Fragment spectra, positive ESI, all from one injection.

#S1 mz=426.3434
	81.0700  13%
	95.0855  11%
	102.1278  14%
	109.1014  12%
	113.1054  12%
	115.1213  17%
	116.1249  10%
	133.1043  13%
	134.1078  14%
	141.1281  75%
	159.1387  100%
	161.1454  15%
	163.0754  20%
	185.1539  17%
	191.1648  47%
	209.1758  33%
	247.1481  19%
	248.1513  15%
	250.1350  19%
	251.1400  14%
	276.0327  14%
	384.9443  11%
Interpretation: Low-mass fragments fit 109.1014 C8H13+, 102.1278 C6H16N+, 95.0855 C7H11+, 81.0700 C6H9+. RT = 11.1 min

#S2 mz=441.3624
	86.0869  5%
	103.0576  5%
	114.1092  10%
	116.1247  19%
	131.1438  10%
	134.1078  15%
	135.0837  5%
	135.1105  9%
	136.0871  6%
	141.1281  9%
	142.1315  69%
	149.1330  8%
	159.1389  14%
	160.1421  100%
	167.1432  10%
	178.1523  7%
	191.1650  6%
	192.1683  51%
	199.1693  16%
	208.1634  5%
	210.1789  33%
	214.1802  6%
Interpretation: Low-mass fragments fit 167.1432 C11H19O+, 149.1330 C11H17+, 136.0871 C7H10N3+. RT = 11.2 min

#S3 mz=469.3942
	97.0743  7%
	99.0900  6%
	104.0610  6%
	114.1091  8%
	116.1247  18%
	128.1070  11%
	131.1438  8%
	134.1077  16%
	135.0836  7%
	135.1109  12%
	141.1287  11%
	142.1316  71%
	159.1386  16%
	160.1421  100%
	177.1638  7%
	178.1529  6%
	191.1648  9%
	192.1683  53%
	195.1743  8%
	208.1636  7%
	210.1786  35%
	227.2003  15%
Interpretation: Low-mass fragments fit 159.1386 C9H19O2+, 128.1070 C7H14NO+. RT = 11.6 min

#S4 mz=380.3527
	81.0702  16% C6H9+
	83.0857  17% C6H11+
	89.0597  20%
	95.0856  12% C7H11+
	97.1013  14% C7H13+
	98.0964  13% C6H12N+
	99.0805  90% C6H11O+
	109.1012  8% C8H13+
	111.0804  9% C7H11O+
	111.1169  7% C8H15+
	114.0914  7% C6H12NO+
	116.1071  45% C6H14NO+
	121.1017  8% C9H13+
	128.1070  7% C7H14NO+
	133.0860  8%
	135.1171  13% C10H15+
	149.1334  6% C11H17+
	163.1480  9% C12H19+
	195.1227  15%
	247.2417  20% C18H31+
	265.2532  24% C18H33O+
	282.2793  100% C18H36NO+
Interpretation: Likely formula C24H45NO2 ([M+H]+, ion C24H46NO2+). Confidence 0.85. RT = 11.7 min

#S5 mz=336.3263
	81.0702  74% C6H9+
	83.0859  52% C6H11+
	89.0598  17%
	93.0699  18% C7H9+
	95.0857  90% C7H11+
	97.0647  15% C6H9O+
	97.1011  43% C7H13+
	105.0701  17% C8H9+
	107.0857  25% C8H11+
	109.1014  57% C8H13+
	111.0805  16% C7H11O+
	111.1170  19% C8H15+
	121.1012  33% C9H13+
	123.1170  37% C9H15+
	133.1013  25% C10H13+
	135.1169  28% C10H15+
	147.1174  17% C11H15+
	149.1328  16% C11H17+
	151.0966  28%
	301.2896  60% C22H37+
	319.3002  100% C22H39O+
	336.3266  28% precursor
Interpretation: Tentatively the lipid FA 22:2 amide (C22H41NO, [M+H]+). Confidence 0.81. RT = 12.3 min

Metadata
Source given for the study: environmental samples
Instrument: Q Exactive
Study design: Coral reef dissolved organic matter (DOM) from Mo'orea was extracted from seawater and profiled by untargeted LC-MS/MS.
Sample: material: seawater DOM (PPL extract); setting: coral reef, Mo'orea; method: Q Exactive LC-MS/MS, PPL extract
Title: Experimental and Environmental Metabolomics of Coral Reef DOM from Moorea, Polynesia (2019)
